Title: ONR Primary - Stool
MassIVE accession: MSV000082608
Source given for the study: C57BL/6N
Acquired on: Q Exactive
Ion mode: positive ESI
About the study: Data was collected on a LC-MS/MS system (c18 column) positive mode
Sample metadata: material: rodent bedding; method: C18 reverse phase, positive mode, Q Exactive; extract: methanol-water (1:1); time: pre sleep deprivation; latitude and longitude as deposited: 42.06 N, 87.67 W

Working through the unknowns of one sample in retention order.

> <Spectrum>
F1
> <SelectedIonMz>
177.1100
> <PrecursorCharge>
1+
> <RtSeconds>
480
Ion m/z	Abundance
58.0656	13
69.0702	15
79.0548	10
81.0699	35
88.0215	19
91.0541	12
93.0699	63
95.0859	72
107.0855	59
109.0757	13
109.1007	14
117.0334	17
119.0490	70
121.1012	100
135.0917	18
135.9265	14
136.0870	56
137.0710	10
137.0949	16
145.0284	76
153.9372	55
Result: Low-mass fragments fit 109.1007 C8H13+, 109.0757 C6H9N2+, 58.0656 C3H8N+. No formula scored well. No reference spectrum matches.

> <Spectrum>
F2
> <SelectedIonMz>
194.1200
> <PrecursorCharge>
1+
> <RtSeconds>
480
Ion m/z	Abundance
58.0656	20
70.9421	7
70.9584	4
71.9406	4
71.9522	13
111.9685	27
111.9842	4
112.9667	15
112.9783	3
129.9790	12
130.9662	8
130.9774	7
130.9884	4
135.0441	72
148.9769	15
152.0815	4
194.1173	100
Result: Ion C11H16NO2+, likely [M+H]+ of C11H15NO2; structure open.

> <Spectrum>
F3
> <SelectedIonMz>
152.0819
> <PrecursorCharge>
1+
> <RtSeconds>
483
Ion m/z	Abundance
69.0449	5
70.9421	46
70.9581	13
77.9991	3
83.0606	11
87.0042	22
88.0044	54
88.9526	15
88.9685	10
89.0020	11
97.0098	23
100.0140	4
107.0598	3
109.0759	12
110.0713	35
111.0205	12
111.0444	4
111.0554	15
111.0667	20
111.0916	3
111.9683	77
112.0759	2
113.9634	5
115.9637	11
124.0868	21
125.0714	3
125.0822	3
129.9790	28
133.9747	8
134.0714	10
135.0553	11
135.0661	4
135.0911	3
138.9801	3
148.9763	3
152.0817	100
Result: Best ion formula, uncertain: C7H10N3O+.

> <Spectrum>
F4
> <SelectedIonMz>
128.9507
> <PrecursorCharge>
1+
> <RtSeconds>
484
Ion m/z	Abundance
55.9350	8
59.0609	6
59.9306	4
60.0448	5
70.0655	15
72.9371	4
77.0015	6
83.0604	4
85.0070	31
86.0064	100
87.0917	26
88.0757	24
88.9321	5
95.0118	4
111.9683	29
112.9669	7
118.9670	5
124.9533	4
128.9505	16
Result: Reads as inorganic or metal-containing ion. A better scan would help confirm this.

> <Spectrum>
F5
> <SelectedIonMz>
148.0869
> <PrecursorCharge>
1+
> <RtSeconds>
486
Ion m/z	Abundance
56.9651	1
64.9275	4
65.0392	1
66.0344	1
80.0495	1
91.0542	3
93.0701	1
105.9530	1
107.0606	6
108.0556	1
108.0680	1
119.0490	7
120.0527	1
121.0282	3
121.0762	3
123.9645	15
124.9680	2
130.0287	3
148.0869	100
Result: Best ion formula, uncertain: C8H10N3+.

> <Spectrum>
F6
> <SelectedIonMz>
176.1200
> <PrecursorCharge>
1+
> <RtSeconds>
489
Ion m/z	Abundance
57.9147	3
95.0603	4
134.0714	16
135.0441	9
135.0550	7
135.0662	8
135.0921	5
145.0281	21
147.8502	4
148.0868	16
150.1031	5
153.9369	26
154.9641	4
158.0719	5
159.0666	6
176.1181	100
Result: Low-mass fragments fit 148.0868 C8H10N3+, 135.0921 C8H11N2+, 134.0714 C7H8N3+, 95.0603 C5H7N2+. No formula scored well. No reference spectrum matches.

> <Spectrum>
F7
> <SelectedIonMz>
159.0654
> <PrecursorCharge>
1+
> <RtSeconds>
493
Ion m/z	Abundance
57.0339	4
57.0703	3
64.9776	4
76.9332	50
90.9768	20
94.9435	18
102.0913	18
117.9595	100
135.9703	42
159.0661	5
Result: Reads as inorganic or metal-containing ion. A better scan would help confirm this.

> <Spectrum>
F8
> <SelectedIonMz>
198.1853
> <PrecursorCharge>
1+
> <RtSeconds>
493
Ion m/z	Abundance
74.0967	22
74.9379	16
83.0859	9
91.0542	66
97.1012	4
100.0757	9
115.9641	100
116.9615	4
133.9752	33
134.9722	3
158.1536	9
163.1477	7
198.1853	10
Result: Ion formula C12H24NO+; adduct and structure open. Much of the strong signal is not assigned to this ion.
